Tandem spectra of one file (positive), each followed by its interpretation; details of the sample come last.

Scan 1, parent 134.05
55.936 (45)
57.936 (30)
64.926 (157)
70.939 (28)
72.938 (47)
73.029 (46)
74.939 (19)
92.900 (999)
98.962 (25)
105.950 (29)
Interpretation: Likely inorganic or metal-containing ion. Retention 19.7 min.

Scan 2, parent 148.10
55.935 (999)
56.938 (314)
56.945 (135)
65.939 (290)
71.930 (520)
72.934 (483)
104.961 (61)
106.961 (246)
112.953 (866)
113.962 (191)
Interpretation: Likely inorganic or metal-containing ion. Retention 19.7 min.

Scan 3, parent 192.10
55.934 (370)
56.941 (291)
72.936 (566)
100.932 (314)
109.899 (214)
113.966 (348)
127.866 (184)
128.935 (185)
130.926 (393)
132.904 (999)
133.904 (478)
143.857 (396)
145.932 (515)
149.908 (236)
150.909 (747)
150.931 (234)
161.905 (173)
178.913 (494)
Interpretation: Likely inorganic or metal-containing ion. Retention 19.7 min.

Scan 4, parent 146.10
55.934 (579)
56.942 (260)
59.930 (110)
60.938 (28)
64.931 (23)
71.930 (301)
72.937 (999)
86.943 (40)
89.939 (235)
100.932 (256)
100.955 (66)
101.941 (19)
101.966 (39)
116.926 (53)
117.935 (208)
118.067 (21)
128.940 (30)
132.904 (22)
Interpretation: Likely inorganic or metal-containing ion. Retention 19.7 min.

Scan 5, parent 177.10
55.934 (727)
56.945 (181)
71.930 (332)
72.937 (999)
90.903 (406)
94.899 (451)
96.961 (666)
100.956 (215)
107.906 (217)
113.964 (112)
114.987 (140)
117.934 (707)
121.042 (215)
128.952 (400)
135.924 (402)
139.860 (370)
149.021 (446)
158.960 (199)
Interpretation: Likely inorganic or metal-containing ion. Retention 19.7 min.

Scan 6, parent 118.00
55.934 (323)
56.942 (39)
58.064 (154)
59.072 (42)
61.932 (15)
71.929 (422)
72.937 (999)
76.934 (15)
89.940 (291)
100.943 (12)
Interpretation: Likely inorganic or metal-containing ion. Retention 19.7 min.

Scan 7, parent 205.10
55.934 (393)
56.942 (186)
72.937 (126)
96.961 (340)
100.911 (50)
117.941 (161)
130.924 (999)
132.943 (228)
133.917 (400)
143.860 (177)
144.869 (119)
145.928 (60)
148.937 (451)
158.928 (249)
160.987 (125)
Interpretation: Likely inorganic or metal-containing ion. A better scan would help confirm this. Retention 19.7 min.

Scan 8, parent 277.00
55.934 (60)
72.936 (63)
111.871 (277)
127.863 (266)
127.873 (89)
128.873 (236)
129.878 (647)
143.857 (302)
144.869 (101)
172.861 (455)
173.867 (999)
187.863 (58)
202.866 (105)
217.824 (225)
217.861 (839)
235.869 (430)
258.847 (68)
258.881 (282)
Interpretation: Likely inorganic or metal-containing ion. Retention 19.7 min.

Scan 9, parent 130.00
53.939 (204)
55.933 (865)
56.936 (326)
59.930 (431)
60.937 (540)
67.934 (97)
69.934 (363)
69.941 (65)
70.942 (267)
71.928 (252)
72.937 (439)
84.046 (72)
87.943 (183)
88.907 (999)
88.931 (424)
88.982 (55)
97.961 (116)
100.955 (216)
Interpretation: Likely inorganic or metal-containing ion. Retention 19.7 min.

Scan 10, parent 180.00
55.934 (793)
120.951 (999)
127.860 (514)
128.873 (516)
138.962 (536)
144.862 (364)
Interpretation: Likely inorganic or metal-containing ion. A better scan would help confirm this. Retention 19.7 min.

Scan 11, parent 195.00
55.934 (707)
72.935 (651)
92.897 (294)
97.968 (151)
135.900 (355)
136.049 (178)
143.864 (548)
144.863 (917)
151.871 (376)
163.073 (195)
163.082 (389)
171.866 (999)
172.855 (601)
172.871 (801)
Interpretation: Likely inorganic or metal-containing ion. A better scan would help confirm this. Retention 19.7 min.

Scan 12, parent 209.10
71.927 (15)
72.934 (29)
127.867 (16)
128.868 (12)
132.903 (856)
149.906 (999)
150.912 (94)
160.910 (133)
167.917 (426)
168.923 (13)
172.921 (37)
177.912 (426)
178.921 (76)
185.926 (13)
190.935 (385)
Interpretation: Likely inorganic or metal-containing ion. Retention 19.7 min.

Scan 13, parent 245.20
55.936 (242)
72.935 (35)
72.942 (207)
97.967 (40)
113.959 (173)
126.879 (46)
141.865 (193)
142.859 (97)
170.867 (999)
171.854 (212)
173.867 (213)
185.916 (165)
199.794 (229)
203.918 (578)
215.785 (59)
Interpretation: Likely inorganic or metal-containing ion. A better scan would help confirm this. Retention 19.7 min.

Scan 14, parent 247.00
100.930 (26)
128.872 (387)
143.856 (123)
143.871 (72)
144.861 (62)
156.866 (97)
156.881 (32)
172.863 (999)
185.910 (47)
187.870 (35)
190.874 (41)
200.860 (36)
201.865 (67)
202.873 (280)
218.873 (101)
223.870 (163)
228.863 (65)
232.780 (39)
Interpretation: Likely inorganic or metal-containing ion. Retention 19.7 min.

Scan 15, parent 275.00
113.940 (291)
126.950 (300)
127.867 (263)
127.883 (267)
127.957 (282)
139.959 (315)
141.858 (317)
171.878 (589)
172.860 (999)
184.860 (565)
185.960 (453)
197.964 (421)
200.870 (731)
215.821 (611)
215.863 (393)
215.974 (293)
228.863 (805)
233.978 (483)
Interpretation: Likely inorganic or metal-containing ion. A better scan would help confirm this. The spectrum may be mixed. Retention 19.7 min.

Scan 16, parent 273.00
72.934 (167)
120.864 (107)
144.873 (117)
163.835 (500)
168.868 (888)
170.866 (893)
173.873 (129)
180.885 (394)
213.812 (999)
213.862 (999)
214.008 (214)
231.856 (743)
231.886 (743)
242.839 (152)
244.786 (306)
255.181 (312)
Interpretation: Likely inorganic or metal-containing ion. A better scan would help confirm this. Retention 19.7 min.

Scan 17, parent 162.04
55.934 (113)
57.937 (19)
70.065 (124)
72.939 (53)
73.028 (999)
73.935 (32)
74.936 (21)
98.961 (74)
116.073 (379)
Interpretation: Small ions: 73.028 C3H5O2+. Retention 19.7 min.

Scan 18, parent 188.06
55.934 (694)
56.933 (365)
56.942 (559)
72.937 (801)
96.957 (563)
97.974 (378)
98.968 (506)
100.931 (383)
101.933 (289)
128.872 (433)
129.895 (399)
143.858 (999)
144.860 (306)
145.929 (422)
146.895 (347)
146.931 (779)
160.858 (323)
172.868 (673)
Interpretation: Likely inorganic or metal-containing ion. Retention 19.7 min.

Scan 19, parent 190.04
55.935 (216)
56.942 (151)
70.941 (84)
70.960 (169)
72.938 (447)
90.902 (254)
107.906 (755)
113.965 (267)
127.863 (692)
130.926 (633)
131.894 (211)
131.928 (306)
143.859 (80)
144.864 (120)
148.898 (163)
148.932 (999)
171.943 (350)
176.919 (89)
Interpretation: Likely inorganic or metal-containing ion. Retention 19.7 min.

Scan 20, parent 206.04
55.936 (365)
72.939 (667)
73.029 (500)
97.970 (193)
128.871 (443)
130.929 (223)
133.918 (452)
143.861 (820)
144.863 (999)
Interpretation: Likely inorganic or metal-containing ion. Retention 19.7 min.

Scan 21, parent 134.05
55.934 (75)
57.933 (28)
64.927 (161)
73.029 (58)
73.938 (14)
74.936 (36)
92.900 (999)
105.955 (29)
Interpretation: Likely inorganic or metal-containing ion. Retention 19.7 min.

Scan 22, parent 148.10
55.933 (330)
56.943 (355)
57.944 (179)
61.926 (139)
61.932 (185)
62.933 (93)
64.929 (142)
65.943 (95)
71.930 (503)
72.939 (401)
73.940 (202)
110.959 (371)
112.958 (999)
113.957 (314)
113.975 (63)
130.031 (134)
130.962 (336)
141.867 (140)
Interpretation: Likely inorganic or metal-containing ion. Retention 19.7 min.

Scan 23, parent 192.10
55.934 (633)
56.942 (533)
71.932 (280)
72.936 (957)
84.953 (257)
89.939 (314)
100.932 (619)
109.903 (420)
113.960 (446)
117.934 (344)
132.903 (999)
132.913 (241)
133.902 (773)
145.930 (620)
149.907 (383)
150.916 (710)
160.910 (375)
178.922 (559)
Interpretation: Likely inorganic or metal-containing ion. A better scan would help confirm this. Retention 19.7 min.

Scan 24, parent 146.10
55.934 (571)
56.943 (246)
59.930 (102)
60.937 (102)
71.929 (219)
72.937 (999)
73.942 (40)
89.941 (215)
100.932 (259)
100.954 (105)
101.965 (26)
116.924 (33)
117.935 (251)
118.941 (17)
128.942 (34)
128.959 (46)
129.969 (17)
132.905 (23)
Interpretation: Likely inorganic or metal-containing ion. Retention 19.7 min.

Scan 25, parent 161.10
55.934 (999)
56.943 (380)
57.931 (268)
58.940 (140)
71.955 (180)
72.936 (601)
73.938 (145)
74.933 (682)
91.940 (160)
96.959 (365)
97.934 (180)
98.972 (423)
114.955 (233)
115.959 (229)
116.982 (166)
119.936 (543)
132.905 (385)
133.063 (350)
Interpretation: Likely inorganic or metal-containing ion. Retention 19.7 min.

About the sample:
Sample origin: Mus musculus
Instrument: ABI Sciex 5600 TripleTOF
This injection: material: serum; genotype: Ahr heterozygous (Ahr+/-); treatment: none (chow diet)
Project: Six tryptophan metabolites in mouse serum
